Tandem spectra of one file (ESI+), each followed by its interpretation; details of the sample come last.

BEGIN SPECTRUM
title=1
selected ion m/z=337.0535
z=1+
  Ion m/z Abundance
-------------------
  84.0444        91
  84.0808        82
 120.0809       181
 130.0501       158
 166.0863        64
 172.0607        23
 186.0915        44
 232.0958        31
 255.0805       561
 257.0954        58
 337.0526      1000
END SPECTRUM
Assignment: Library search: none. Formula: undetermined. Losses from the precursor: SO3 to 257.0954. Fragments with one fitting formula: 130.0501 C5H8NO3+, 120.0809 C8H10N+, 84.0808 C5H10N+, 84.0444 C4H6NO+. Possible markers: 120.0809 (phenylalanine immonium), 84.0444 (glutamate or glutamine fragment). RT 4.0 min.

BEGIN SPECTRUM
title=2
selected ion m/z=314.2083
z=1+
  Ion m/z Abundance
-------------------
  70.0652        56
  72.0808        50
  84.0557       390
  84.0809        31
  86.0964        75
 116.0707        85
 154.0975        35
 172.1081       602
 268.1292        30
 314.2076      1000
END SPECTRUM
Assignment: C15H28N3O4+; most likely C15H27N3O4 as [M+H]+. No structure assigned. RT 4.0 min.
Fragment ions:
- 70.0652 = C4H8N+
- 72.0808 = C4H10N+
- 84.0557 = C3H6N3+
- 84.0809 = C5H10N+
- 86.0964 = C5H12N+
- 116.0707 = C5H10NO2+
- 154.0975 = C7H12N3O+
- 172.1081 = C7H14N3O2+
- 314.2076 = C15H28N3O4+ (precursor)
Structure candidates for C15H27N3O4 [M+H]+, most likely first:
- CC(C)=CCCC(C(=O)O)C1CN(CC(O)CCO)C(=N)N1 (45%)
- CC(C)CC1CC(C(=O)O)C2CN(CC(O)CCO)C(=N)N12 (in silico) (3%)
- none of these (52%)

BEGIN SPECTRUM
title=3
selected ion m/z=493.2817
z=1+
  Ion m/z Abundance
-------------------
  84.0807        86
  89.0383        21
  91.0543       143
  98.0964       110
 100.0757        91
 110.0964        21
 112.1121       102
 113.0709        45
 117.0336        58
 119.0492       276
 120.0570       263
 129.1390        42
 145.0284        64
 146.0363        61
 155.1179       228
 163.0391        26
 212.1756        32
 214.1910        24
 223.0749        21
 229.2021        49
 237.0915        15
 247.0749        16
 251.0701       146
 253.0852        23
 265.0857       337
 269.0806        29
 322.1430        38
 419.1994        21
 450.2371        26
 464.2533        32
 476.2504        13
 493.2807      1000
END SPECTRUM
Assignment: C28H37N4O4+; most likely C28H36N4O4 as [M+H]+. No structure assigned. RT 3.8 min.
Fragment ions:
- 84.0807 = C5H10N+
- 89.0383 = C7H5+
- 91.0543 = C7H7+
- 98.0964 = C6H12N+
- 100.0757 = C5H10NO+
- 110.0964 = C7H12N+
- 112.1121 = C7H14N+
- 113.0709 = C5H9N2O+
- 117.0336 = C8H5O+
- 119.0492 = C8H7O+
- 120.0570 = C8H8O+•
- 129.1390 = C7H17N2+
- 145.0284 = C9H5O2+
- 146.0363 = C9H6O2+•
- 155.1179 = C8H15N2O+
- 163.0391 = C9H7O3+
- 212.1756 = C11H22N3O+
- 214.1910 = C11H24N3O+
- 223.0749 = C15H11O2+
- 229.2021 = C11H25N4O+
- 237.0915 = C16H13O2+
- 247.0749 = C17H11O2+
- 251.0701 = C16H11O3+
- 253.0852 = C16H13O3+
- 265.0857 = C17H13O3+
- 269.0806 = C16H13O4+
- 322.1430 = C20H20NO3+
- 450.2371 = C26H32N3O4+
- 464.2533 = C27H34N3O4+
- 493.2807 = C28H37N4O4+ (precursor)
Structure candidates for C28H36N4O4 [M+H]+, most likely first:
- O=C1C2c3cc(ccc3OC2c2ccc(O)cc2)C2CC(O)=NCCCN1CCCCNCCCN2 (24%)
- O=C1CC2NCCCNCCCCN(CCCN1)C(=O)C=Cc1ccc(O)c(c1)Oc1ccc2cc1 (20%)
- O=C1CC2NCCCNCCCCN(CCCN1)C(=O)C1c3c(cccc32)OC1c1ccc(O)cc1 (6%)
- O=C1CC2NCCCCNCCCN(CCCN1)C(=O)C1c3cc2ccc3OC1c1ccc(O)cc1 (3%)
- none of these (47%)

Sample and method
Source: Mus musculus
Mass spectrometer: Q Exactive
Study design: Fecal metabolomes of mice made hyperglycemic with streptozotocin or given a sham vehicle, then treated with antibiotic. The study asks how hyperglycemia affects gut metabolome resilience to antibiotic treatment.
Method: Q Exactive
Strain: C57BL/6J
Material: feces
Dataset: Hyperglycemic Gut Antibiotic Resilience
MassIVE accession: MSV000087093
